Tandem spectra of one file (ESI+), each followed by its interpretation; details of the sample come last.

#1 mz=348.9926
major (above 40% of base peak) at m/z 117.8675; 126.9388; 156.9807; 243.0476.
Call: Likely inorganic or metal-containing ion. Confidence 0.65. RT 88.9 min.

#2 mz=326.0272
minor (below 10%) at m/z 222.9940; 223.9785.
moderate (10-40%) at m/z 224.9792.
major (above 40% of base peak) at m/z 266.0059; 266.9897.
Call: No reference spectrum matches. Tentative formulas, best first: C14H7F3NO5+ (score 0.35, explains 89%). Neutral losses: C2H4O2 to 266.0059. RT 89.4 min.

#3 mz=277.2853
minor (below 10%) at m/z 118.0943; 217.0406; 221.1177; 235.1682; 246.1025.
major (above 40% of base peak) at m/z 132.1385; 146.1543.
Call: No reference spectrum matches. Formula: undetermined. By mass alone: 146.1543 C8H20NO+, 132.1385 C7H18NO+. RT 89.6 min.

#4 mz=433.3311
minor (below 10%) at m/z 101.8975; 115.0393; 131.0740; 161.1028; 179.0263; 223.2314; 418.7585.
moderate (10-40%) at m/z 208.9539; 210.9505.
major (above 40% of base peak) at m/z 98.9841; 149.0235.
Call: Tentative composition C27H45O4+. Much of the strong signal is not assigned to this ion. RT 90.0 min.

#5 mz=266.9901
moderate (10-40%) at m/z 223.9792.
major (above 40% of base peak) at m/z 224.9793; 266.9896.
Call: Likely inorganic or metal-containing ion. Confidence 0.80. RT 89.2 min.

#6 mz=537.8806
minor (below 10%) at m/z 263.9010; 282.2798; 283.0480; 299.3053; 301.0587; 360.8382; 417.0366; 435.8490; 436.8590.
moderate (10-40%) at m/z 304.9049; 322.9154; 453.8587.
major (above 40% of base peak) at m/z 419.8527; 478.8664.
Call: Likely inorganic or metal-containing ion. Confidence 0.80. RT 89.9 min.

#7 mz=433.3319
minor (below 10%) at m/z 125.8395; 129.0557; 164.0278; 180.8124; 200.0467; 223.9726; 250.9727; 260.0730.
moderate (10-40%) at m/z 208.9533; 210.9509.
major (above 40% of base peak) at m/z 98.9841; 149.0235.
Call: Tentative composition C27H45O4+. A better scan would help confirm this. Much of the strong signal is not assigned to this ion. RT 88.8 min.

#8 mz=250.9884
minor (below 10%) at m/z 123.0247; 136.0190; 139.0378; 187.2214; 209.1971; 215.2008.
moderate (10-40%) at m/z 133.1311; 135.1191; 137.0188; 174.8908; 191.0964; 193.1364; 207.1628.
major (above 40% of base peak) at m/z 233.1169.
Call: Likely inorganic or metal-containing ion. A better scan would help confirm this. Confidence 0.78. RT 89.8 min.

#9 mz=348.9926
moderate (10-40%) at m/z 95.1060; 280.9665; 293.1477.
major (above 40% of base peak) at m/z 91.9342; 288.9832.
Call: Likely inorganic or metal-containing ion. Confidence 0.65. RT 90.0 min.

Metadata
Organism: Homo sapiens
Instrument: LTQ Orbitrap Velos
Material: primary lung fibroblasts
Time: 12 h
Method: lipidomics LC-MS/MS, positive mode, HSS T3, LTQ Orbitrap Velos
Treatment: mock infection (no virus)
Study: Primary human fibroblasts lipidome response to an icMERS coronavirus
